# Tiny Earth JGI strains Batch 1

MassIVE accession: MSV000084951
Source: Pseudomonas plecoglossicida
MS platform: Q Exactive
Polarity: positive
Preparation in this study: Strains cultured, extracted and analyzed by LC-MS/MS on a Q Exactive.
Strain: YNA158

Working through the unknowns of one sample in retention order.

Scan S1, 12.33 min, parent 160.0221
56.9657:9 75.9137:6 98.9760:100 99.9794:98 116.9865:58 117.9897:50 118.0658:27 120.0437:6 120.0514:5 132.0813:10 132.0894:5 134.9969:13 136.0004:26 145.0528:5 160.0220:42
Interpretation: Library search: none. No confident formula.

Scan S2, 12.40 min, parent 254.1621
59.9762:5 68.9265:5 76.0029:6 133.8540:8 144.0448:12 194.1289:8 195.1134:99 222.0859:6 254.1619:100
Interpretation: C11H20N5O2+; most likely C11H19N5O2 as [M+H]+. No structure assigned. A better scan would help confirm this.
Possible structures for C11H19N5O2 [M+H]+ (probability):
- Verpacamide A, NC(N)=NCCCC1NC(=O)C2CCCN2C1=O (42%)
- something else (58%)
Fragment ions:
- 254.1619 = C11H20N5O2+ (precursor)
- 195.1134 = C10H15N2O2+
- 194.1289 = C10H16N3O+

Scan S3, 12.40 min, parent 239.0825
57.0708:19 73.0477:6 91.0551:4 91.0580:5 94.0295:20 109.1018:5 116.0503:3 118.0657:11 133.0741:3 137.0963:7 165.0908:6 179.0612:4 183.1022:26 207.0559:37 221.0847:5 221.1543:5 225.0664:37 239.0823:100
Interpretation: Tentative composition C14H11N2O2+.
Possible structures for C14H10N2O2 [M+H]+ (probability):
- methyl phenazine-1-carboxylate, COC(=O)c1cccc2nc3ccccc3nc12 (44%)
- something else (56%)
Fragment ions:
- 239.0823 = C14H11N2O2+ (precursor)
- 225.0664 = C13H9N2O2+
- 207.0559 = C13H7N2O+
- 179.0612 = C12H7N2+
- 118.0657 = C8H8N+
- 116.0503 = C8H6N+
- 94.0295 = C5H4NO+
- 91.0551 = C7H7+

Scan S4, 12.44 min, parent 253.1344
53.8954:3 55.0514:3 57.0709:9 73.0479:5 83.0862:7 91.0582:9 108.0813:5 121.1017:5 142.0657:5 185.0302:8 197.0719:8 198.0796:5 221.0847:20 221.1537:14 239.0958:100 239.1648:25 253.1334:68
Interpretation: Ion formula C16H17N2O+; adduct and structure open. This ion alone may not settle the call. Much of the strong signal is not assigned to this ion.

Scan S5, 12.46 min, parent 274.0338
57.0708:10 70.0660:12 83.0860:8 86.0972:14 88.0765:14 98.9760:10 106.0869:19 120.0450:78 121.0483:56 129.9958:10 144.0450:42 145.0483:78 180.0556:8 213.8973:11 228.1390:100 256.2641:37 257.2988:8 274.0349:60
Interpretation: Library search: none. No confident formula. By mass alone: 106.0869 C4H12NO2+.

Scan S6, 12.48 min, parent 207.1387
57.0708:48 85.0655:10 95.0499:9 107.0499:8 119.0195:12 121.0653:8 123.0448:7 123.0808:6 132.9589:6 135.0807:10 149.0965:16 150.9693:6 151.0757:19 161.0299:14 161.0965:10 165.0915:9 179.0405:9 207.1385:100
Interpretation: C13H19O2+; most likely C13H18O2 as [M+H]+. No structure assigned.
Fragment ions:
- 207.1385 = C13H19O2+ (precursor)
- 165.0915 = C10H13O2+
- 161.0965 = C11H13O+
- 151.0757 = C9H11O2+
- 149.0965 = C10H13O+
- 135.0807 = C9H11O+
- 123.0808 = C8H11O+
- 123.0448 = C7H7O2+
- 121.0653 = C8H9O+
- 107.0499 = C7H7O+
- 95.0499 = C6H7O+
- 85.0655 = C5H9O+
- 57.0708 = C4H9+

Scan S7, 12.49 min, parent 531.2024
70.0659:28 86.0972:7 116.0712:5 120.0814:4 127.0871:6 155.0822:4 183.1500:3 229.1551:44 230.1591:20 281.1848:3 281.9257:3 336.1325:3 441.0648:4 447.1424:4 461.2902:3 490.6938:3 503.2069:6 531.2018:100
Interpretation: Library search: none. No confident formula. Losses from the precursor: CO to 503.2069. By mass alone: 155.0822 C7H11N2O2+, 127.0871 C6H11N2O+, 120.0814 C8H10N+, 116.0712 C5H10NO2+, 86.0972 C5H12N+.

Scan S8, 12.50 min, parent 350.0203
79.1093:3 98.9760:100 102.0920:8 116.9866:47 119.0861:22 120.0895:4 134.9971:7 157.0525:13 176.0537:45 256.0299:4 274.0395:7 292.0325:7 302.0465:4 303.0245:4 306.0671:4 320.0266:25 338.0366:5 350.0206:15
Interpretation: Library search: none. No confident formula. By mass alone: 119.0861 C9H11+, 102.0920 C5H12NO+.

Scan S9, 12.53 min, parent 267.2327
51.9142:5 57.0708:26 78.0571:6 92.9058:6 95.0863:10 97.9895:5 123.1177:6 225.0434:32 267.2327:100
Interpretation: Tentative composition C17H31O2+.

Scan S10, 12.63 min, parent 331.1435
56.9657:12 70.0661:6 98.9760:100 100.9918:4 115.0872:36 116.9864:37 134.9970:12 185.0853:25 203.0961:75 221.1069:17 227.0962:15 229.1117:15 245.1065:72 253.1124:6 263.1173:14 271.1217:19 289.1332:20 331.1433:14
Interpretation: Likely calcium adduct ion: CaC14H27O6+.

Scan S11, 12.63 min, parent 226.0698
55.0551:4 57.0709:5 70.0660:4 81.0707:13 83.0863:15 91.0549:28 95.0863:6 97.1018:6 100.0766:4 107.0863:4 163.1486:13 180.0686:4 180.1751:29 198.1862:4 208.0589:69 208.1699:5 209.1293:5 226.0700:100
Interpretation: Ion formula C13H9N2O2+; adduct and structure open. The selected precursor is its M+1 isotope peak.

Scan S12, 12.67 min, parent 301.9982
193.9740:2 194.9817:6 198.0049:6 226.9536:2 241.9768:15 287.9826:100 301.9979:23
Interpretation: Reads as inorganic or metal-containing ion.

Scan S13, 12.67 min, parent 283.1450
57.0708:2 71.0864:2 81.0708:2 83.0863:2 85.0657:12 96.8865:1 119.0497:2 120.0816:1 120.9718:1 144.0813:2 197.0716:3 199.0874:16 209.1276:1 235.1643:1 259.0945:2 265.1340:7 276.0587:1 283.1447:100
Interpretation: C17H19N2O2+; most likely C17H18N2O2 as [M+H]+. No structure assigned.
Fragment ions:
- 283.1447 = C17H19N2O2+ (precursor)
- 265.1340 = C17H17N2O+
- 199.0874 = C12H11N2O+
- 197.0716 = C12H9N2O+
- 144.0813 = C10H10N+
- 120.0816 = C8H10N+
- 119.0497 = C8H7O+
- 85.0657 = C5H9O+
- 83.0863 = C6H11+
- 81.0708 = C6H9+
- 71.0864 = C5H11+
- 57.0708 = C4H9+

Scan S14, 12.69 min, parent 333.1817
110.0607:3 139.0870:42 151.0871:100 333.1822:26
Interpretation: C18H25N2O4+; most likely C18H24N2O4 as [M+H]+. No structure assigned.
Fragment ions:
- 333.1822 = C18H25N2O4+ (precursor)
- 151.0871 = C8H11N2O+
- 139.0870 = C7H11N2O+

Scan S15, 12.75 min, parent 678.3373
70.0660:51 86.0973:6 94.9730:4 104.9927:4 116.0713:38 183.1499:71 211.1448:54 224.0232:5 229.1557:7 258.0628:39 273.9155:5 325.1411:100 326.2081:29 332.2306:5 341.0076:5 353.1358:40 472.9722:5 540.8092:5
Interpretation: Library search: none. Tentative formulas, best first: C35H49N3NaO9+ (72% of fragment height). By mass alone: 116.0713 C5H10NO2+.
